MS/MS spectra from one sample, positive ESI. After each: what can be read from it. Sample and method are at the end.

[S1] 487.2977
263.047, 52 C13H12O4P+
264.053, 9
319.109, 78
320.112, 15
375.171, 100 C21H28O4P+
376.174, 20
431.227, 8
Annotation: Likely formula C29H43O4P ([M+H]+, ion C29H44O4P+). This scan alone may not settle the call. tR 6.8 min.
Possible structures for C29H43O4P [M+H]+ (probability): CC(C)(C)c1cc2c(c(C(C)(C)C)c1)OP(=O)(O)Oc1c(cc(C(C)(C)C)cc1C(C)(C)C)C2: 43%; CC(C)(C)c1ccc2c(C(C)(C)C)c1Cc1c(C(C)(C)C)ccc(c1C(C)(C)C)OP(=O)(O)O2: 3%; COP1(=O)Oc2c(cc(C(C)(C)C)cc2C(C)(C)C)-c2cc(C(C)(C)C)cc(C(C)(C)C)c2O1: 3%; CC(C)(C)c1cc2c(c(C(C)(C)C)c1)Cc1c(cc(C(C)(C)C)cc1C(C)(C)C)OP(=O)(O)O2: 3%; other: 48%

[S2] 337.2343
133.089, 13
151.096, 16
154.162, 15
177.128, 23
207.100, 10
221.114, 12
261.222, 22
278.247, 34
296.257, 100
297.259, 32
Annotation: Best ion formula, uncertain: C18H34NaO4+. This scan alone may not settle the call. Much of the strong signal is not assigned to this ion. tR 6.4 min.

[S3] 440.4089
102.098, 13
123.121, 7
145.105, 3
283.264, 68 C18H35O2+
284.265, 11
300.292, 12 C18H38NO2+
340.321, 100 C21H42NO2+
341.325, 24
440.408, 38 C27H54NO3+ precursor
Annotation: Likely formula C27H53NO3 ([M+H]+, ion C27H54NO3+). This scan alone may not settle the call. tR 6.7 min.
Possible structures for C27H53NO3 [M+H]+ (probability): CCCCCCCCCCCCCCCC(=O)OCCN1C(C)(C)CC(O)CC1(C)C (in silico): 18%; other: 82%

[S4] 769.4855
169.135, 20 C9H17N2O+
184.073, 8 C7H10N3O3+
197.129, 38 C10H17N2O2+
282.181, 100
283.186, 17
374.237, 9
395.265, 37
467.347, 9
524.311, 11 C25H42N5O7+
769.487, 24 C36H65N8O10+ precursor
Annotation: Best ion formula, uncertain: C36H65N8O10+. tR 6.6 min.

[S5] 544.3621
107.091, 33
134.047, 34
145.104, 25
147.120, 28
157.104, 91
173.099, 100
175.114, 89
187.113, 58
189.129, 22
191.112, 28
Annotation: Best ion formula, uncertain: C32H50NO6+. This scan alone may not settle the call. Much of the strong signal is not assigned to this ion. tR 6.7 min.

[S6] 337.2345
95.088, 5
109.109, 5
207.100, 11 C10H16NaO3+
235.132, 100 C12H20NaO3+
236.135, 11
237.146, 5 C12H22NaO3+
278.248, 15
296.257, 30
297.260, 5
319.215, 5
Annotation: [M+Na]+ of C18H34O4; best candidate, uncertain: Dibutyl sebacate, CCCCOC(=O)CCCCCCCCC(=O)OCCCC. This scan alone may not settle the call. tR 6.4 min.
Possible structures for C18H34O4 [M+Na]+ (probability): Dibutyl sebacate, CCCCOC(=O)CCCCCCCCC(=O)OCCCC: 54%; other: 46%

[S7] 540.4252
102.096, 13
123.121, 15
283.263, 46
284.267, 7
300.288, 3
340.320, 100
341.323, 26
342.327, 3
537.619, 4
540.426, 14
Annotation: Best ion formula, uncertain: C31H58NO6+. This scan alone may not settle the call. tR 6.8 min.

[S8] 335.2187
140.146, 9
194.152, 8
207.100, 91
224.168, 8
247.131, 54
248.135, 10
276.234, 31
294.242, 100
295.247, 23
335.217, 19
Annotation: The ion is C18H32NaO4+. tR 6.2 min.

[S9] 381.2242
219.134, 6
221.115, 100 C11H18NaO3+
222.118, 12
235.133, 15 C12H20NaO3+
247.133, 13 C13H20NaO3+
260.138, 5
293.135, 13
331.220, 5
347.217, 14
348.219, 8
Annotation: Likely formula C19H34O6 ([M+Na]+, ion C19H34NaO6+). This scan alone may not settle the call. tR 6.0 min.
Possible structures for C19H34O6 [M+Na]+ (probability): CCCCCC(OO)C1CC(C=CCCCCCCC(=O)OC)OO1 (in silico): 9%; other: 91%

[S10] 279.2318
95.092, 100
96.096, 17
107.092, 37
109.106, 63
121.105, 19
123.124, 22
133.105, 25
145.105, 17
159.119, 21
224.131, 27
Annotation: The ion is C18H31O2+. This scan alone may not settle the call. Much of the strong signal is not assigned to this ion. tR 6.0 min.

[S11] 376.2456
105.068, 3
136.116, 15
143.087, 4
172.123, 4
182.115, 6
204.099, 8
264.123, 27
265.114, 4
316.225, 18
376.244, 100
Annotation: Losses from the precursor: C2H4O2 to 316.225. Low-mass fragments fit 143.087 C11H11+. No confident formula. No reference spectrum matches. tR 6.9 min.

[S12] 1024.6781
368.254, 51
453.306, 100
454.310, 27
567.349, 50
666.418, 56
667.421, 19
751.471, 63
752.475, 29
808.493, 23
907.563, 22 C43H75N10O11+
Annotation: [M+H]+ of C49H89N11O12; probably Hypocrin NPDG D, CCCCCCCC(=O)NC(C)(C)C(=O)NCC(=O)NC(C(=O)NC(C)(C)C(=O)NCC(=O)NCC(=O)NC(C(=O)NC(C)(C)C(=O)NCC(=O)NC(C(=O)NC(CO)CC(C)C)C(C)C)C(C)C)C(C)C or a near isomer. tR 6.0 min.
Possible structures for C49H89N11O12 [M+H]+ (probability): Hypocrin NPDG D, CCCCCCCC(=O)NC(C)(C)C(=O)NCC(=O)NC(C(=O)NC(C)(C)C(=O)NCC(=O)NCC(=O)NC(C(=O)NC(C)(C)C(=O)NCC(=O)NC(C(=O)NC(CO)CC(C)C)C(C)C)C(C)C)C(C)C: 75%; other: 25%

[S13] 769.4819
169.137, 19
184.075, 8
197.130, 41 C10H17N2O2+
282.181, 100
283.184, 18
357.214, 10
395.263, 23
573.339, 8
652.372, 7 C30H50N7O9+
769.484, 37 C36H65N8O10+ precursor
Annotation: Best ion formula, uncertain: C36H65N8O10+. tR 6.7 min.

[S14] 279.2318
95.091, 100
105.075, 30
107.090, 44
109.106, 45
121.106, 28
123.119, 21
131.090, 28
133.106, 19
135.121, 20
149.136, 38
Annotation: The ion is C18H31O2+. This scan alone may not settle the call. Much of the strong signal is not assigned to this ion. tR 6.1 min.

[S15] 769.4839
169.136, 16
197.130, 40 C10H17N2O2+
229.156, 7 C11H21N2O3+
282.182, 100 C14H24N3O3+
283.185, 19
357.216, 7
367.271, 8
395.266, 25
524.307, 13
769.486, 28 C36H65N8O10+ precursor
Annotation: Best ion formula, uncertain: C36H65N8O10+. tR 6.6 min.

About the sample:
Organisms in the study include: Trachymyrmex septentrionalis, Trichoderma sp. JKS1884
Instrument: maXis
Run details: material: fungus garden; extract: dichloromethane:methanol 2:1; time: day 4; treatment: Trichoderma sp. JKS1884
Title: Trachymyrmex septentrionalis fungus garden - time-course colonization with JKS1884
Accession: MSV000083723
